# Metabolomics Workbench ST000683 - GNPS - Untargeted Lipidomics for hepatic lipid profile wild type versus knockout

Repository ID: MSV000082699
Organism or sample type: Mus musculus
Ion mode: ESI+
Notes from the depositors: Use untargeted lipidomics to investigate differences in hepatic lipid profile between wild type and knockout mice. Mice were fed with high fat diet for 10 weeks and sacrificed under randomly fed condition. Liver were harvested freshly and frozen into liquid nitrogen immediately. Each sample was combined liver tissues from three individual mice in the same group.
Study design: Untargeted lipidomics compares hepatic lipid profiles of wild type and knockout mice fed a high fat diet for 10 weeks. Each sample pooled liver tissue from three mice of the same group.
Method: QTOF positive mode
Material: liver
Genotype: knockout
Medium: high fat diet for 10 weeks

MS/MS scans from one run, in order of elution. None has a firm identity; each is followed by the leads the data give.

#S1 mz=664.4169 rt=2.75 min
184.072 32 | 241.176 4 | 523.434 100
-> Tentative composition C33H63NO10P+.
Fragment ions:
- 523.434 = C32H59O5+
- 184.072 = C5H15NO4P+

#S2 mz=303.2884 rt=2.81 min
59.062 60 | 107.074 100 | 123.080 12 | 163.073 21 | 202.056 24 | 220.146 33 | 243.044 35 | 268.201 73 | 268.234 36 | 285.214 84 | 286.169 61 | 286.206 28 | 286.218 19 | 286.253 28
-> Tentative composition C18H39O3+. Another ion of the same compound would help confirm this.

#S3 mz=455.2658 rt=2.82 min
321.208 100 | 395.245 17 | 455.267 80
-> Losses from the precursor: C2H4O2 to 395.245. Ranked ion formulas (unconfirmed): C25H35N4O4+ (score 0.09, explains 89%).

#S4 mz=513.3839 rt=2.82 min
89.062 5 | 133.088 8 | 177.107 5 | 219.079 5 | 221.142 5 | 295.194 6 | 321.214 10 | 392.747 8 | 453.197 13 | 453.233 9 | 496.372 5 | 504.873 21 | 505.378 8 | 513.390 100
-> No confident match or formula.

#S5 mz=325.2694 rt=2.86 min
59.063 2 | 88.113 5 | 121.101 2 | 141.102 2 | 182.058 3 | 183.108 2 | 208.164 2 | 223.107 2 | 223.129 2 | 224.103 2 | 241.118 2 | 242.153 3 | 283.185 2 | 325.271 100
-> Small ions: 121.101 C9H13+, 88.113 C5H14N+.

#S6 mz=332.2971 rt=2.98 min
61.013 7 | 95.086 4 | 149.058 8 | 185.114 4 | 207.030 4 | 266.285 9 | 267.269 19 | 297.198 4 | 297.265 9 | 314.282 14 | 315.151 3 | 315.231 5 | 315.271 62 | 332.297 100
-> Tentative composition C22H38NO+. This scan alone may not settle the call.
Fragment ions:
- 332.297 = C22H38NO+ precursor
- 315.271 = C22H35O+ (loss of NH3)
- 314.282 = C22H36N+ (loss of H2O)
- 267.269 = C18H35O+ (loss of C4H3N)
- 266.285 = C18H36N+ (loss of C4H2O)
- 95.086 = C7H11+

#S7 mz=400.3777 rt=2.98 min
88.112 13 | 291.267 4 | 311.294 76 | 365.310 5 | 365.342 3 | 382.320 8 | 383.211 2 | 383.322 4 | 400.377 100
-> Ranked ion formulas (unconfirmed): C24H50NO3+ (score 0.66, explains 47%). The first would be C24H49NO3 as [M+H]+. If C24H50NO3+: assigned ions: 311.294 C20H39O2+, 88.112 C5H14N+.

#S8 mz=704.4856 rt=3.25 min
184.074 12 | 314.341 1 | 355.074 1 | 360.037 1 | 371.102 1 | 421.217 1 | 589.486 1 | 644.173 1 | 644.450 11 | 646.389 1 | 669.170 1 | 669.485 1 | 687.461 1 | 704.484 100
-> Probably PS O-31:2, C37H70NO9P, as [M+H]+.
Fragment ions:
- 704.484 = C37H71NO9P+ precursor
- 687.461 = C37H68O9P+ (loss of NH3)
- 314.341 = C20H44NO+
- 184.074 = C5H15NO4P+

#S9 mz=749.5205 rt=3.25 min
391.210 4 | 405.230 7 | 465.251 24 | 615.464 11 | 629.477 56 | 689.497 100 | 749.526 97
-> Losses from the precursor: C2H4O2 to 689.497. Ranked ion formulas (unconfirmed): C42H74N2O7P+ (score 0.08, explains 89%).

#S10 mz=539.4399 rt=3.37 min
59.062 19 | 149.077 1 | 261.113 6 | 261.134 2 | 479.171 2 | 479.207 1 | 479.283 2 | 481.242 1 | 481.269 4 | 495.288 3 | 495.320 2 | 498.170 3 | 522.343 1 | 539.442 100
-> The ion is C31H59N2O5+. Another ion of the same compound would help confirm this.

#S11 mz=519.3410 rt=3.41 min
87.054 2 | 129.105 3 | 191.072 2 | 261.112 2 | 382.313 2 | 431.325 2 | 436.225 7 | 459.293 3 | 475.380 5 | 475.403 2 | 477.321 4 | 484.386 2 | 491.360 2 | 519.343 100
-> Tentative composition C29H52KO5+. Another ion of the same compound would help confirm this.

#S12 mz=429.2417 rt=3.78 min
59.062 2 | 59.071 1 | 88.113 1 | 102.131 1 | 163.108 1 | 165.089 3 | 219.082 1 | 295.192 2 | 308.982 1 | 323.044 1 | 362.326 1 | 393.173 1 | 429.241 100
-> Tentative composition C24H38KO4+. Another ion of the same compound would help confirm this.

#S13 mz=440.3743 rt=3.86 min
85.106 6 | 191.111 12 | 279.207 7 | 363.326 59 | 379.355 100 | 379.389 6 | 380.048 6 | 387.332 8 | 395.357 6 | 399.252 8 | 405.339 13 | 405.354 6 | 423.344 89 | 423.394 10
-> Tentative composition C26H50NO4+.
Fragment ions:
- 423.344 = C26H47O4+ (loss of NH3)
- 405.339 = C26H45O3+ (loss of H2O + NH3)
- 379.355 = C25H47O2+ (loss of CH3NO2)
- 363.326 = C24H43O2+ (loss of C2H7NO2)

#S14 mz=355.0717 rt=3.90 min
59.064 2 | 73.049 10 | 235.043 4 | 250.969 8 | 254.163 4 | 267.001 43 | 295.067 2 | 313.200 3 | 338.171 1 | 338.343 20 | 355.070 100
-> Likely siloxane background ion.

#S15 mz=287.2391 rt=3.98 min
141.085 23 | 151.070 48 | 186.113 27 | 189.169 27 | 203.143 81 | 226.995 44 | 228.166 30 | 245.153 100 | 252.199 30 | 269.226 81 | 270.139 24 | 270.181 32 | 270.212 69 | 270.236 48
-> Losses from the precursor: NH3 to 270.212, C3H9N to 228.166.

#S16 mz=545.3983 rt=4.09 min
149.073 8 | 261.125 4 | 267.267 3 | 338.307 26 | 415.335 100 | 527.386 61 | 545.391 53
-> Losses from the precursor: H2O to 527.386. Ranked ion formulas (unconfirmed): C29H57N2O5S+ (score 0.43, explains 88%).

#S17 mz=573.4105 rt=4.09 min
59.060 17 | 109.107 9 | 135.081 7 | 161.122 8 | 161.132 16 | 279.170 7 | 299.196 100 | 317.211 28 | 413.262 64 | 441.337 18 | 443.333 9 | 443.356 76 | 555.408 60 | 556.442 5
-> Small ions: 161.132 C12H17+, 59.060 C2H7N2+.

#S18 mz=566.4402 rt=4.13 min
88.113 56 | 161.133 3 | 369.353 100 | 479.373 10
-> Tentative composition C33H60NO6+. Class: Steroids and steroid derivatives.
Fragment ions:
- 479.373 = C29H51O5+ (loss of C4H9NO)
- 369.353 = C27H45+

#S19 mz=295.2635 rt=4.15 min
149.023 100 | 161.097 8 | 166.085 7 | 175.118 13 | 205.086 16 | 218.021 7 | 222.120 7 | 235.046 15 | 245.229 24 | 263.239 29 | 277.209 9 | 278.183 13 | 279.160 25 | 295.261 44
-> Tentative composition C19H35O2+. This scan alone may not settle the call.

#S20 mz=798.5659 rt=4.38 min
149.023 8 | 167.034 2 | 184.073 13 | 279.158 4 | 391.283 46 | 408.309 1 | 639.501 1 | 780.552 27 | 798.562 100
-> Tentatively the lipid PC 36:4;O (C44H80NO9P, [M+H]+). This scan alone may not settle the call.
Fragment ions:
- 798.562 = C44H81NO9P+ precursor
- 780.552 = C44H79NO8P+ (loss of H2O)
- 391.283 = C24H39O4+
- 279.158 = C16H23O4+
- 184.073 = C5H15NO4P+
- 167.034 = C8H7O4+
- 149.023 = C8H5O3+

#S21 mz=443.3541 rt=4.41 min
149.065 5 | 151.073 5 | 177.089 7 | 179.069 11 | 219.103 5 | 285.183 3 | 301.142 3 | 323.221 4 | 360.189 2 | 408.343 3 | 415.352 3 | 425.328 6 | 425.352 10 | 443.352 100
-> Tentative composition C29H47O3+. This scan alone may not settle the call.

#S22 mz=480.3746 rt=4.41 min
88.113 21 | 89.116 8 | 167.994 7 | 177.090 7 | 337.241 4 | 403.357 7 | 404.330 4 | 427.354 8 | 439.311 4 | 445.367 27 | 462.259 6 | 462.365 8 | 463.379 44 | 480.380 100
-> Losses from the precursor: H2O to 462.365. Ranked ion formulas (unconfirmed): C27H50N3O4+ (score 0.56, explains 67%). The first would be C27H49N3O4 as [M+H]+. If C27H50N3O4+: fragments: 462.365 C27H48N3O3+, 427.354 C24H47N2O4+, 404.330 C24H42N3O2+, 88.113 C5H14N+.

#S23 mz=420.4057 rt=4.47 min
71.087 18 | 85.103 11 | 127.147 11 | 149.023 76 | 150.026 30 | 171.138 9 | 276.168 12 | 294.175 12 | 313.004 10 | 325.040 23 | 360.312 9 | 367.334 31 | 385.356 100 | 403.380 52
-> Likely formula C24H50O4 ([M+NH4]+, ion C24H54NO4+).

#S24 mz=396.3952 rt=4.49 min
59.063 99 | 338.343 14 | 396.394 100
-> Tentative composition C24H50N3O+. Another ion of the same compound would help confirm this.

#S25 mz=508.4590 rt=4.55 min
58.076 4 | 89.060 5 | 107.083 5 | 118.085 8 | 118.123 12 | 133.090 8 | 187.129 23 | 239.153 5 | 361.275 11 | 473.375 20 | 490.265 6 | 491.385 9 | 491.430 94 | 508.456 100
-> Small ions: 118.123 C6H16NO+, 89.060 C4H9O2+.

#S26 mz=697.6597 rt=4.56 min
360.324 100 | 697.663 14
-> Tentative composition C44H86N2NaO2+. This scan alone may not settle the call.

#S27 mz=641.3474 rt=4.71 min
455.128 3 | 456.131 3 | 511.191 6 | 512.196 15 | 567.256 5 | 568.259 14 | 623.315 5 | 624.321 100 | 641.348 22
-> Losses from the precursor: NH3 to 624.321. Ranked ion formulas (unconfirmed): C28H53N2O14+ (score 0.29, explains 96%); C41H45N4O3+ (score 0.18, explains 94%).

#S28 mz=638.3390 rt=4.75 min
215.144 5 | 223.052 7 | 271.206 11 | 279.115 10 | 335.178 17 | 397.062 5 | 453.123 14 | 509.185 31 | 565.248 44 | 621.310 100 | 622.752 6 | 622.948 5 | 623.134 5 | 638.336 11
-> Tentative composition C33H54NO7P2+.
Fragment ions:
- 638.336 = C33H54NO7P2+ precursor
- 621.310 = C33H51O7P2+ (loss of NH3)
- 565.248 = C29H43O7P2+ (loss of C4H11N)
- 509.185 = C25H35O7P2+
- 453.123 = C21H27O7P2+
- 397.062 = C17H19O7P2+
- 271.206 = C19H27O+
- 223.052 = C11H12O3P+
- 215.144 = C15H19O+
Candidates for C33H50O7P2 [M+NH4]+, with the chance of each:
- CC(C)(C)c1ccc(OP2OCC3(CO2)COP(=O)(Oc2ccc(C(C)(C)C)cc2C(C)(C)C)OC3)c(C(C)(C)C)c1, p=39%
- something else, p=61%

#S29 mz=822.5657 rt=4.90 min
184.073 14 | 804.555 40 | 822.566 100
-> Probably PC 38:6;O, C46H80NO9P, as [M+H]+.
Fragment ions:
- 822.566 = C46H81NO9P+ precursor
- 804.555 = C46H79NO8P+ (loss of H2O)
- 184.073 = C5H15NO4P+
